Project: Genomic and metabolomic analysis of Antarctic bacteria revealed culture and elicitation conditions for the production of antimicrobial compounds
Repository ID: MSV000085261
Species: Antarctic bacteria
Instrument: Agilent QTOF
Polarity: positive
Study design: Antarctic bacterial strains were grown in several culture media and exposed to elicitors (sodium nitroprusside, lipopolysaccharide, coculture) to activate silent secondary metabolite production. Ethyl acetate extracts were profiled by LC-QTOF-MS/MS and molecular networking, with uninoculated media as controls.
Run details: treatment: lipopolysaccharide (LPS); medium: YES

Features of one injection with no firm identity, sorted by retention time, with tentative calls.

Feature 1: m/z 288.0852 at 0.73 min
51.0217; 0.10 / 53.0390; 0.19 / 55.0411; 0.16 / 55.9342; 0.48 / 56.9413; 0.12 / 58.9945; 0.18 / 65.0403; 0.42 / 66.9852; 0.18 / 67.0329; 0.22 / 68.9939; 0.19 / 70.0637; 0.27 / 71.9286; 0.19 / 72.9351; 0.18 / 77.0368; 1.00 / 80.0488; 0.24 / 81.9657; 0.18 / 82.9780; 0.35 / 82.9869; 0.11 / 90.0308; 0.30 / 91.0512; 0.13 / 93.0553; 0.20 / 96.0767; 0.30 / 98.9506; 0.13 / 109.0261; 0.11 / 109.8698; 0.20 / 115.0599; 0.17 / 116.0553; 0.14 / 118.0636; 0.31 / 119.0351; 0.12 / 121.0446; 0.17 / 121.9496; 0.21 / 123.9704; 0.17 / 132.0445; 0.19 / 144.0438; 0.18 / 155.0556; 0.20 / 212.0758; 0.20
Ion formula probably C15H14NO5+.

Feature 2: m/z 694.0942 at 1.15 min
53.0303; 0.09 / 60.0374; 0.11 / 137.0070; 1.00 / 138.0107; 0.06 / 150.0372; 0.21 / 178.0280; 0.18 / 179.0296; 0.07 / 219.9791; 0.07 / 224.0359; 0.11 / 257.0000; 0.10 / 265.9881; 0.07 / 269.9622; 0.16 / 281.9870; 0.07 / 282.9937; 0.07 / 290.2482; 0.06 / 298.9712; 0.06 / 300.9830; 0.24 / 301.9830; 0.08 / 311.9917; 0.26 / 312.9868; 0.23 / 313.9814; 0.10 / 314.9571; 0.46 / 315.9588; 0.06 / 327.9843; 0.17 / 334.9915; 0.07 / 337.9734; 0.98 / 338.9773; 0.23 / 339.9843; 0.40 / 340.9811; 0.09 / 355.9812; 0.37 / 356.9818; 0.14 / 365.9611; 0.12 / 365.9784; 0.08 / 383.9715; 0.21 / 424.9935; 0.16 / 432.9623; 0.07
Likely inorganic or metal-containing ion.

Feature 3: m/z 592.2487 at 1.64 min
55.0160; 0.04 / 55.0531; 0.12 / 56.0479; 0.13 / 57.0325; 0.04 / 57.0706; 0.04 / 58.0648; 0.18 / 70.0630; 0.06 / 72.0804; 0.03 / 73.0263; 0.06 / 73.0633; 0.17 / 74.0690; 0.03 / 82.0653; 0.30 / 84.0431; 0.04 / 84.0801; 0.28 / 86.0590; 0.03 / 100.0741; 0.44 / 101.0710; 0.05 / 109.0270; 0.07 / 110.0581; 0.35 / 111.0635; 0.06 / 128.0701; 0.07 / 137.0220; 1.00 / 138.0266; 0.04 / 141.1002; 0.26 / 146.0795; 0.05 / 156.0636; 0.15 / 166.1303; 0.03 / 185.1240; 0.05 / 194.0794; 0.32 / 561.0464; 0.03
Fragments with one fitting formula: 146.0795 C6H12NO3+, 101.0710 C4H9N2O+, 84.0801 C5H10N+, 82.0653 C5H8N+, 58.0648 C3H8N+, 56.0479 C3H6N+, 55.0531 C4H7+.

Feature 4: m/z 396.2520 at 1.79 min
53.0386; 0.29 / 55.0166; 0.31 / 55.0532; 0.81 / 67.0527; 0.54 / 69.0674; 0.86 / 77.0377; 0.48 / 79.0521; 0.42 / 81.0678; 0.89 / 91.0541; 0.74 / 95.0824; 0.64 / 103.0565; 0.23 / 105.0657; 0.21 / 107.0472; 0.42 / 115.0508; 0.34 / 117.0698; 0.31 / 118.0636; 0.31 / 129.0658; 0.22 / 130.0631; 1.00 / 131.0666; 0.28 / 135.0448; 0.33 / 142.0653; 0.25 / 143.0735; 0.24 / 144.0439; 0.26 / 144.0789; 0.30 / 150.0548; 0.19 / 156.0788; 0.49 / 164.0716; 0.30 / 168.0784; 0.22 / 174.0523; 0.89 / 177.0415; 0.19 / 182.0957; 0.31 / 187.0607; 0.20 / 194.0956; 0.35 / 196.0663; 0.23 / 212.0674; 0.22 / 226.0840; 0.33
Fragments with one fitting formula: 142.0653 C10H8N+, 117.0698 C9H9+, 91.0541 C7H7+, 55.0532 C4H7+, 55.0166 C3H3O+, 53.0386 C4H5+.

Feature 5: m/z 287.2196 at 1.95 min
53.0382; 0.33 C4H5+ / 55.0542; 1.00 C4H7+ / 56.0558; 0.06 / 57.0325; 0.05 C3H5O+ / 57.0678; 0.10 / 65.0374; 0.29 C5H5+ / 67.0534; 0.74 C5H7+ / 68.0644; 0.06 / 69.0702; 0.04 C5H9+ / 75.0250; 0.08 / 77.0373; 0.08 C6H5+ / 79.0543; 0.12 C6H7+ / 80.0537; 0.08 / 81.0676; 0.15 / 89.0398; 0.05 C7H5+ / 91.0543; 0.13 C7H7+ / 95.0872; 0.13 / 113.0387; 0.14 / 115.0583; 0.18 / 116.0580; 0.05 / 127.0523; 0.09 / 128.0598; 0.15 / 139.0596; 0.04 / 140.0482; 0.15 / 143.0696; 0.12 C7H11O3+ / 144.0743; 0.11 / 146.0651; 0.03 / 150.0441; 0.06 / 151.0601; 0.04 / 203.0554; 0.04 / 205.0661; 0.04 / 229.0623; 0.07 / 247.0583; 0.05 / 253.0981; 0.04 / 269.1027; 0.05
Ion formula probably C16H31O4+.

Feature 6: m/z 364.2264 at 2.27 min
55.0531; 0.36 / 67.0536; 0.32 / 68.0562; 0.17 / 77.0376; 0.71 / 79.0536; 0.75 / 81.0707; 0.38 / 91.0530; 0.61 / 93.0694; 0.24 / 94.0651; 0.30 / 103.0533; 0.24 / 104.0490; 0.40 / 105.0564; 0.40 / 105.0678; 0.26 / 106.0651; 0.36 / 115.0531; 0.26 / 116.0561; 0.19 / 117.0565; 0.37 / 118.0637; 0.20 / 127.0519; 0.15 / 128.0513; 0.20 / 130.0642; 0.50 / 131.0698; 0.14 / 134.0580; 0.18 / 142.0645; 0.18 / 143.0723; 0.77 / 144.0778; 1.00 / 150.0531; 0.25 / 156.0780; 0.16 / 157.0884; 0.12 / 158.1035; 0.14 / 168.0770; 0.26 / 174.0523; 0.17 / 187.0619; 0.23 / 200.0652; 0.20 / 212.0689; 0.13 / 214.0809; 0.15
Fragments with one fitting formula: 106.0651 C7H8N+, 94.0651 C6H8N+, 81.0707 C6H9+, 55.0531 C4H7+.

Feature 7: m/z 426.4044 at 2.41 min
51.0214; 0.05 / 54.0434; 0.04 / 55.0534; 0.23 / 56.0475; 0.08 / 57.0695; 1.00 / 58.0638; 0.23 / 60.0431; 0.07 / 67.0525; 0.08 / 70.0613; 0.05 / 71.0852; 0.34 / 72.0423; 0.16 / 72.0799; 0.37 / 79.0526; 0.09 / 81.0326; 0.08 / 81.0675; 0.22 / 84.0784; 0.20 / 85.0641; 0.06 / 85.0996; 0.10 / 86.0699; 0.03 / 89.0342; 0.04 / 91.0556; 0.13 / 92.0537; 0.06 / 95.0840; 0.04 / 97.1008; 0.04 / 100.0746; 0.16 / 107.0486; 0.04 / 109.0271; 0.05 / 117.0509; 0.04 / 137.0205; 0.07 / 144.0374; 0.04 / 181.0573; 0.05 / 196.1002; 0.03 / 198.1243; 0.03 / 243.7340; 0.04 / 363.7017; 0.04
Fragments with one fitting formula: 85.0996 C6H13+, 72.0799 C4H10N+, 71.0852 C5H11+, 60.0431 C2H6NO+, 58.0638 C3H8N+, 57.0695 C4H9+, 55.0534 C4H7+. Ranked ion formulas (unconfirmed): C30H52N+ (score 0.26, explains 51%).

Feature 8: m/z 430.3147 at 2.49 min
53.0375; 0.03 / 55.0146; 0.05 / 55.0542; 0.34 C4H7+ / 57.0691; 0.07 C4H9+ / 69.0692; 0.13 C5H9+ / 70.0647; 1.00 C4H8N+ / 71.0490; 0.10 C4H7O+ / 74.0221; 0.05 C2H4NO2+ / 83.0852; 0.05 C6H11+ / 88.0741; 0.04 / 93.0695; 0.05 C7H9+ / 137.0199; 0.04
Ion formula probably C23H44NO6+.
